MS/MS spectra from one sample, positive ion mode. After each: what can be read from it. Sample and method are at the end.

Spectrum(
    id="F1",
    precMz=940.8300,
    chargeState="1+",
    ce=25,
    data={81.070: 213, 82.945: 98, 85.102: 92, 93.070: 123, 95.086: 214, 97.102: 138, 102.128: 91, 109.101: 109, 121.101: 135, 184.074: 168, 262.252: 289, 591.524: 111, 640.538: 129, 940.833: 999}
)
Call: Fragments with one fitting formula: 121.101 C9H13+, 109.101 C8H13+, 102.128 C6H16N+, 97.102 C7H13+, 95.086 C7H11+, 93.070 C7H9+, 85.102 C6H13+, 81.070 C6H9+. Elutes at 1032 s.

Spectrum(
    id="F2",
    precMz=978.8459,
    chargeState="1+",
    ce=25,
    data={81.070: (948, "C6H9+"), 91.055: (440, "C7H7+"), 95.086: (999, "C7H11+"), 97.101: (412, "C7H13+"), 107.085: (417, "C8H11+"), 109.102: (542, "C8H13+"), 121.102: (560, "C9H13+"), 135.116: (473, "C10H15+"), 147.117: (469, "C11H15+"), 602.519: 704, 603.527: 656, 678.554: 611, 679.556: (766, "C44H73NO4+•"), 681.571: (609, "C44H75NO4+•")}
)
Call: Tentative composition C63H112NO6+. This scan alone may not settle the call. Estimated probability 0.83. Elutes at 1031 s.

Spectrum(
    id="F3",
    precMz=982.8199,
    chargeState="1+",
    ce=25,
    data={81.070: (132, "C6H9+"), 85.102: (374, "C6H13+"), 91.054: (128, "C7H7+"), 93.070: (113, "C7H9+"), 95.086: (141, "C7H11+"), 102.128: (999, "C6H16N+"), 119.086: (120, "C9H11+"), 131.085: (121, "C10H11+"), 133.101: (116, "C10H13+"), 609.525: 185, 637.553: (281, "C38H78KO4+"), 699.534: (227, "C42H76KO5+"), 700.534: 117, 725.550: (154, "C44H78KO5+")}
)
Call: Tentative composition C60H113KNO6+. Another ion of the same compound would help confirm this. Estimated probability 0.61. Elutes at 1032 s.

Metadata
Species: Homo sapiens
Acquired on: ABI Sciex 6600 TripleTOF
Study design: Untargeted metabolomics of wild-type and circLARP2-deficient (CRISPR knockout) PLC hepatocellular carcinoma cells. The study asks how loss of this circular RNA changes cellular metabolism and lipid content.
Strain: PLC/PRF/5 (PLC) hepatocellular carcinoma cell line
Material: Cultured cells
Genotype: wild type
This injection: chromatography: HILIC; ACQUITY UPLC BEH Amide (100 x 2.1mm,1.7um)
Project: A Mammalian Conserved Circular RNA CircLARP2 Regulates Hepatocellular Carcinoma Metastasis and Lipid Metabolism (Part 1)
